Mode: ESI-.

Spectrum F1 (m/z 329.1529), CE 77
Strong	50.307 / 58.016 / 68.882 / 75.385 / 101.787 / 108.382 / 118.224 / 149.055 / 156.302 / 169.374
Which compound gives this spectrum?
Ion formula C17H26ClO4-; adduct and structure open. Another ion of the same compound would help confirm this. Some main peaks are unassigned, so the spectrum may be mixed. RT = 3.6 min

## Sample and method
Species: Escherichia coli
Acquired on: Thermo Orbitrap Exploris 240
Strain: clinical isolate
Dose: 4x MIC
Material: bacterial cell pellet
Time: 0 h
Study: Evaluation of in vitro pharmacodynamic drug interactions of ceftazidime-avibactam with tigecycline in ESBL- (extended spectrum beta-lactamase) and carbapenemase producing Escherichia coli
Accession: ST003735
